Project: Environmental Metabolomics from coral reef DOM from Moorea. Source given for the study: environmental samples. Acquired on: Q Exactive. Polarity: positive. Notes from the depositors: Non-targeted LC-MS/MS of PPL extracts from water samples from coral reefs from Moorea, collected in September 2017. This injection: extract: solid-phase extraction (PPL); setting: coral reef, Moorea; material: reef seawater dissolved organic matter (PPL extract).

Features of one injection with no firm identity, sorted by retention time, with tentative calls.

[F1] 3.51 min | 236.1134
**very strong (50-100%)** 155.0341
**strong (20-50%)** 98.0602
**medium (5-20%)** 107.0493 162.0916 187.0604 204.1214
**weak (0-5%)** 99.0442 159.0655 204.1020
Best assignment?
Ion formula probably C9H18NO6+.
Candidates for C9H14O6 [M+NH4]+, with the chance of each: 30% Trimethyl 1,2,3-propanetricarboxylate, COC(=O)CC(CC(=O)OC)C(=O)OC | 70% something else
Peak assignments: 98.0602 C5H8NO+ | 99.0442 C5H7O2+ | 107.0493 C7H7O+ | 155.0341 C7H7O4+ loss of C2H11NO2 | 159.0655 C7H11O4+ loss of C2H7NO2 | 187.0604 C8H11O5+ loss of CH7NO

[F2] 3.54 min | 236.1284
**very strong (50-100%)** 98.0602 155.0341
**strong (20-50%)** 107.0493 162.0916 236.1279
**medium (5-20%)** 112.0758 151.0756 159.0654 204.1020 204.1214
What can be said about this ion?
Likely formula C13H17NO3 ([M+H]+, ion C13H18NO3+).
Peak assignments: 98.0602 C5H8NO+ | 107.0493 C7H7O+ | 112.0758 C6H10NO+ | 151.0756 C9H11O2+ loss of C4H7NO | 162.0916 C10H12NO+ loss of C3H6O2 | 204.1020 C12H14NO2+ loss of CH4O | 236.1279 C13H18NO3+ precursor

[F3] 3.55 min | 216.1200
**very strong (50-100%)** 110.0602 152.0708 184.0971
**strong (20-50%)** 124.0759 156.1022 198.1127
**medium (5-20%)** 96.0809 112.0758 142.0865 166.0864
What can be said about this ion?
Small ions: 142.0865 C7H12NO2+. No formula scored well. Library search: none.

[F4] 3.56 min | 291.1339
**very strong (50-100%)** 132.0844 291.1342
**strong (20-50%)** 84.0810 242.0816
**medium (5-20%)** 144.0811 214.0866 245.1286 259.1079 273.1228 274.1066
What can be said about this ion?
The ion is C15H19N2O4+.

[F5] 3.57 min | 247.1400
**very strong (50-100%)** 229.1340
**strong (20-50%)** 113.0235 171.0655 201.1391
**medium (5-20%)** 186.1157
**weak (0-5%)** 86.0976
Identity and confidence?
No formula scored well. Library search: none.

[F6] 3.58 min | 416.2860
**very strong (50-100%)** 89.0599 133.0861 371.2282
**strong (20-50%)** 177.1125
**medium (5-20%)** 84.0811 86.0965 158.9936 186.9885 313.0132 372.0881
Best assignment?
Likely formula C18H38O9 ([M+NH4]+, ion C18H42NO9+). Likely class: Organooxygen compounds.
Candidates for C18H38O9 [M+NH4]+, with the chance of each: 41% 3,6,9,12,15,18,21,24-octaoxahexacosan-1-ol, CCOCCOCCOCCOCCOCCOCCOCCOCCO | 59% something else
Peak assignments: 89.0599 C4H9O2+ | 133.0861 C6H13O3+ | 177.1125 C8H17O4+ | 371.2282 C16H35O9+ loss of C2H7N

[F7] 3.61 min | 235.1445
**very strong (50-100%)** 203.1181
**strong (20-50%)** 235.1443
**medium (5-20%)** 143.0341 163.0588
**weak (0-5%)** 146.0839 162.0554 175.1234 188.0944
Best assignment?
Likely formula C13H18N2O2 ([M+H]+, ion C13H19N2O2+).
Peak assignments: 162.0554 C9H8NO2+ loss of C4H11N | 175.1234 C11H15N2+ loss of C2H4O2 | 203.1181 C12H15N2O+ loss of CH4O | 235.1443 C13H19N2O2+ precursor

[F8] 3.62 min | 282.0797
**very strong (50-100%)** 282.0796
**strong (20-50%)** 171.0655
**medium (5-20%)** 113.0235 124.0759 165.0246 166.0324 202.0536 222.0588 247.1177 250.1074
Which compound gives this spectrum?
Precursor loses C2H4O2 to 222.0588. Candidate ion formulas, none certain: C13H16NO4S+ 0.72. The first would be C13H15NO4S as [M+H]+. If C13H16NO4S+: main product ions: 250.1074 C13H16NO4+, 222.0588 C11H12NO2S+, 202.0536 C8H12NO3S+, 171.0655 C8H11O4+, 166.0324 C8H8NOS+, 124.0759 C7H10NO+, 113.0235 C5H5O3+. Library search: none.

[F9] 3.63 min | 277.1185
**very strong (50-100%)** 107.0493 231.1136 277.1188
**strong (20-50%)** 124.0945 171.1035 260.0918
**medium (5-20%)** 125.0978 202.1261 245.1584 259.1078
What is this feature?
Likely formula C14H16N2O4 ([M+H]+, ion C14H17N2O4+).
Peak assignments: 107.0493 C7H7O+ | 171.1035 C12H13N+• | 231.1136 C13H15N2O2+ loss of CH2O2 | 259.1078 C14H15N2O3+ loss of H2O | 260.0918 C14H14NO4+ loss of NH3 | 277.1188 C14H17N2O4+ precursor

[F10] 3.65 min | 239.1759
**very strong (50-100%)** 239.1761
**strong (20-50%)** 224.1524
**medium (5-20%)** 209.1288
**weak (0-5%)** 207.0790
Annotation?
Ion formula probably C13H23N2O2+.
Peak assignments: 209.1288 C11H17N2O2+ loss of C2H6 | 224.1524 C12H20N2O2+• | 239.1761 C13H23N2O2+ precursor

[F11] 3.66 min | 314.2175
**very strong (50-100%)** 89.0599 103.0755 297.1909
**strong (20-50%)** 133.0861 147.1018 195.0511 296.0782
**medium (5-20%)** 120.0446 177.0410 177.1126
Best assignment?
[M+NH4]+ of C13H28O7, probably hexaethylene glycol monomethyl ether, COCCOCCOCCOCCOCCOCCO. Likely class: Organooxygen compounds.
Candidates for C13H28O7 [M+NH4]+, with the chance of each: 76% hexaethylene glycol monomethyl ether, COCCOCCOCCOCCOCCOCCO | 24% something else
Peak assignments: 89.0599 C4H9O2+ | 103.0755 C5H11O2+ | 133.0861 C6H13O3+ | 147.1018 C7H15O3+ | 297.1909 C13H29O7+ loss of NH3

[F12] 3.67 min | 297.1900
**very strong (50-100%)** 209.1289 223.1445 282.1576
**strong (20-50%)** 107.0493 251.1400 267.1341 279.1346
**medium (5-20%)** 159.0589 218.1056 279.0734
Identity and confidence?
Small ions: 107.0493 C7H7O+. No formula scored well. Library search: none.

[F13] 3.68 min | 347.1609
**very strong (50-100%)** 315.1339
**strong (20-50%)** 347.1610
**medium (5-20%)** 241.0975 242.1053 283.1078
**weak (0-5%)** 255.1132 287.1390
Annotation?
[M+H]+ of C18H22N2O5; a weak lead is COc1cc(-c2nc3c(n2O)C(=O)CC(C)(C)C3)cc(OC)c1OC or something close to it.
Peak assignments: 241.0975 C14H13N2O2+ | 255.1132 C15H15N2O2+ loss of C3H8O3 | 283.1078 C16H15N2O3+ loss of C2H8O2 | 287.1390 C16H19N2O3+ loss of C2H4O2 | 315.1339 C17H19N2O4+ loss of CH4O | 347.1610 C18H23N2O5+ precursor

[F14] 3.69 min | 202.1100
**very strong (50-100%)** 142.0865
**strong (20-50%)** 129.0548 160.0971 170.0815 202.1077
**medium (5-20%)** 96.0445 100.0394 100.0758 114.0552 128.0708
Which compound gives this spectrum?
Likely formula C9H15NO4 ([M+H]+, ion C9H16NO4+).
Peak assignments: 96.0445 C5H6NO+ | 100.0394 C4H6NO2+ | 100.0758 C5H10NO+ | 114.0552 C5H8NO2+ loss of C4H8O2 | 128.0708 C6H10NO2+ loss of C3H6O2 | 129.0548 C6H9O3+ loss of C3H7NO | 142.0865 C7H12NO2+ loss of C2H4O2 | 160.0971 C7H14NO3+ loss of C2H2O | 170.0815 C8H12NO3+ loss of CH4O | 202.1077 C9H16NO4+ precursor

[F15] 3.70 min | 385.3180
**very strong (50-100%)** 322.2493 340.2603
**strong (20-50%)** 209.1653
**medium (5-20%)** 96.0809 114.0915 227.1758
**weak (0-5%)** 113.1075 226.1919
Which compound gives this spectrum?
Precursor loses C2H7N to 340.2603. Candidate ion formulas, none certain: C20H41N4O3+ 0.64. The first would be C20H40N4O3 as [M+H]+. If C20H41N4O3+: assigned ions: 340.2603 C18H34N3O3+, 322.2493 C18H32N3O2+, 227.1758 C12H23N2O2+, 209.1653 C12H21N2O+, 114.0915 C6H12NO+, 96.0809 C6H10N+. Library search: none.

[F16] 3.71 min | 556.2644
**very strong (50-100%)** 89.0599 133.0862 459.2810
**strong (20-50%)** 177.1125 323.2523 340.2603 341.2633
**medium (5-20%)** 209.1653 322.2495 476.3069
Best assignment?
[M+NH4]+ of C20H42O14S; best candidate, uncertain: O=S(=O)(O)OCCOCCOCCOCCOCCOCCOCCOCCOCCOCCO.
Candidates for C20H42O14S [M+NH4]+, with the chance of each: 61% O=S(=O)(O)OCCOCCOCCOCCOCCOCCOCCOCCOCCOCCO | 39% something else
Peak assignments: 89.0599 C4H9O2+ | 133.0862 C6H13O3+ | 177.1125 C8H17O4+ | 459.2810 C20H43O11+ loss of H3NO3S

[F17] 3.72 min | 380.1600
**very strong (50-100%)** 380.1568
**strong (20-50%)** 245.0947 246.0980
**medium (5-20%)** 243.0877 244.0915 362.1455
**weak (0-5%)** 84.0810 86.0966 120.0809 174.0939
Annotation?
Small ions: 120.0809 C8H10N+, 86.0966 C5H12N+, 84.0810 C5H10N+. No formula scored well. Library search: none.

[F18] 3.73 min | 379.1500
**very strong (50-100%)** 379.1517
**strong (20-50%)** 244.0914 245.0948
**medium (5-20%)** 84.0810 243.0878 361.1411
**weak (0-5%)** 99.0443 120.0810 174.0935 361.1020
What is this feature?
The ion is C18H23N2O7+. A better scan would help confirm this.

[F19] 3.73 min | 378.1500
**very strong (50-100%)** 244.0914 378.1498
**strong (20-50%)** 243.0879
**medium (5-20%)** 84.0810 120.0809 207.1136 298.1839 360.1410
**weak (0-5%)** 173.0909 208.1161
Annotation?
Ion formula probably C17H21N4O6+. What was isolated is the M+1 isotope of that ion.

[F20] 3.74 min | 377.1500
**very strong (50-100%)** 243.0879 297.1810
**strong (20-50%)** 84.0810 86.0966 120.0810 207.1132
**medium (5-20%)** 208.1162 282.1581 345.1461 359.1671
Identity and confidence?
Small ions: 120.0810 C8H10N+, 86.0966 C5H12N+, 84.0810 C5H10N+. Commonly read as 120.0810 (phenylalanine immonium), 86.0966 (leucine or isoleucine immonium), 84.0810 (lysine or pipecolate immonium), though other structures fit. No formula scored well. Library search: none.

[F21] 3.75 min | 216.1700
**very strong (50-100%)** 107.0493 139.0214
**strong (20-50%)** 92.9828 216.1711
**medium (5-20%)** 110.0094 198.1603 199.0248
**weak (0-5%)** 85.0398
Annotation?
Precursor loses H2O to 198.1603. No formula scored well. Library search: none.

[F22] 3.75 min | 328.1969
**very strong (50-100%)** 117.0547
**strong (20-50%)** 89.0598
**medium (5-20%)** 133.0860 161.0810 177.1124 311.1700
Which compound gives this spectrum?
[M+NH4]+ of C13H26O8, probably COC(=O)COCCOCCOCCOCCOCCO.
Candidates for C13H26O8 [M+NH4]+, with the chance of each: 73% COC(=O)COCCOCCOCCOCCOCCO | 27% something else
Peak assignments: 89.0598 C4H9O2+ | 117.0547 C5H9O3+ | 133.0860 C6H13O3+ | 161.0810 C7H13O4+ | 177.1124 C8H17O4+ | 311.1700 C13H27O8+ loss of NH3

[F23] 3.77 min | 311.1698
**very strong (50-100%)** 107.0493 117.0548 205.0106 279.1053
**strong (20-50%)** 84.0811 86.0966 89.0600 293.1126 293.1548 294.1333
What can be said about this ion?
Small ions: 117.0548 C5H9O3+, 107.0493 C7H7O+, 89.0600 C4H9O2+, 86.0966 C5H12N+, 84.0811 C5H10N+. Commonly read as 89.0600 (polyethylene glycol unit), 86.0966 (leucine or isoleucine immonium), 84.0811 (lysine or pipecolate immonium), though other structures fit. No formula scored well. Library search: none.

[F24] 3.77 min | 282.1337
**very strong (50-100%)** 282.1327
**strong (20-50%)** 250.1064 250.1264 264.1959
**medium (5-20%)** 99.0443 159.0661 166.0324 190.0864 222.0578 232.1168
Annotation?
The ion is C14H20NO5+. A better scan would help confirm this.

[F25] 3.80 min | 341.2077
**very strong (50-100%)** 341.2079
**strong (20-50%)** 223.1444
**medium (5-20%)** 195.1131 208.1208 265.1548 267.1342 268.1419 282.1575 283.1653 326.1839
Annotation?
Candidate ion formulas, none certain: C17H29N2O5+ 0.57. If C17H29N2O5+: fragments: 283.1653 C14H23N2O4+, 267.1342 C13H19N2O4+, 265.1548 C14H21N2O3+, 223.1444 C12H19N2O2+, 195.1131 C10H15N2O2+. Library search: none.

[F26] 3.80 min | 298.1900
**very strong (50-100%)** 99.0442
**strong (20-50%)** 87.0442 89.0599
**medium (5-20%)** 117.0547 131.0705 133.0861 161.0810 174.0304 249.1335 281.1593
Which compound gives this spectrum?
Small ions: 133.0861 C6H13O3+, 89.0599 C4H9O2+, 87.0442 C4H7O2+. Commonly read as 89.0599 (polyethylene glycol unit), though other structures fit. No formula scored well. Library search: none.

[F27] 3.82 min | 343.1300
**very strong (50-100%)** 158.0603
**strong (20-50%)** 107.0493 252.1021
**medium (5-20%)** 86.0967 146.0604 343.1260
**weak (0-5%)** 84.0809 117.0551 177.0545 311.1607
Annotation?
Small ions: 107.0493 C7H7O+, 86.0967 C5H12N+. Candidate ion formulas, none certain: C18H19N2O5+ 0.15. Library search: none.

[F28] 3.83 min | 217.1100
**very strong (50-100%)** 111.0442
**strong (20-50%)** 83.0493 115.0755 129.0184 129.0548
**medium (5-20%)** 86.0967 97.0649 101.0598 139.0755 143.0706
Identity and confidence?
Small ions: 97.0649 C6H9O+, 86.0967 C5H12N+, 83.0493 C5H7O+. Commonly read as 86.0967 (leucine or isoleucine immonium), though other structures fit. No formula scored well. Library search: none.

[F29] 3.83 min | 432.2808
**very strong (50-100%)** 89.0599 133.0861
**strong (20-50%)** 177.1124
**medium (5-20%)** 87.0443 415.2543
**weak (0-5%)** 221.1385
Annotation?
[M+NH4]+ of C18H38O10, probably Nonaethylene glycol, OCCOCCOCCOCCOCCOCCOCCOCCOCCO. Likely class: Organooxygen compounds.
Candidates for C18H38O10 [M+NH4]+, with the chance of each: 88% Nonaethylene glycol, OCCOCCOCCOCCOCCOCCOCCOCCOCCO | 12% something else
Peak assignments: 87.0443 C4H7O2+ | 89.0599 C4H9O2+ | 133.0861 C6H13O3+ | 177.1124 C8H17O4+ | 415.2543 C18H39O10+ loss of NH3

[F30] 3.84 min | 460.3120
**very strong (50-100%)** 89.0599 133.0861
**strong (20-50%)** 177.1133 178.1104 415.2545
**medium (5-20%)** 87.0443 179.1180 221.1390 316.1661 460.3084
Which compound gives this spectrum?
[M+NH4]+ of C20H42O10; best candidate, uncertain: PEG-10EO, CCOCCOCCOCCOCCOCCOCCOCCOCCOCCO.
Candidates for C20H42O10 [M+NH4]+, with the chance of each: 53% PEG-10EO, CCOCCOCCOCCOCCOCCOCCOCCOCCOCCO | 47% something else
Peak assignments: 87.0443 C4H7O2+ | 89.0599 C4H9O2+ | 133.0861 C6H13O3+ | 177.1133 C8H17O4+ | 221.1390 C10H21O5+ | 415.2545 C18H39O10+ loss of C2H7N | 460.3084 C20H46NO10+ precursor

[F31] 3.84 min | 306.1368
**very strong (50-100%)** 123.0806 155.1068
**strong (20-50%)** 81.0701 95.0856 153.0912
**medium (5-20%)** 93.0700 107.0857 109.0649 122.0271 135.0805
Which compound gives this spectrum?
Ion formula probably C13H24NO5S+.
Peak assignments: 81.0701 C6H9+ | 93.0700 C7H9+ | 95.0856 C7H11+ | 107.0857 C8H11+ | 109.0649 C7H9O+ | 122.0271 C3H8NO2S+ | 123.0806 C8H11O+ | 135.0805 C9H11O+ | 153.0912 C9H13O2+ | 155.1068 C9H15O2+

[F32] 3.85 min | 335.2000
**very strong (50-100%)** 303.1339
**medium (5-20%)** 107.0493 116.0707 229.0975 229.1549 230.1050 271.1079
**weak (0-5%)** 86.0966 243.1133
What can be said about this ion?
Small ions: 116.0707 C5H10NO2+, 107.0493 C7H7O+. No formula scored well. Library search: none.

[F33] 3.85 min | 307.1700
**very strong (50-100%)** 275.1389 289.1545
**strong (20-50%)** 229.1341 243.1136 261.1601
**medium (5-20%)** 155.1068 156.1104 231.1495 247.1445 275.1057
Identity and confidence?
Likely calcium adduct ion: CaC15H27N2O2+.

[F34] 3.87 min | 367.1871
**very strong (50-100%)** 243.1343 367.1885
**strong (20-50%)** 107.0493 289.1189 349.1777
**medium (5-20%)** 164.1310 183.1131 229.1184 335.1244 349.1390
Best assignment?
Ion formula probably C18H27N2O6+.
Peak assignments: 107.0493 C7H7O+ | 164.1310 C10H16N2+• | 183.1131 C9H15N2O2+ | 229.1184 C10H17N2O4+ | 243.1343 C11H19N2O4+ | 289.1189 C15H17N2O4+ loss of C3H10O2 | 367.1885 C18H27N2O6+ precursor
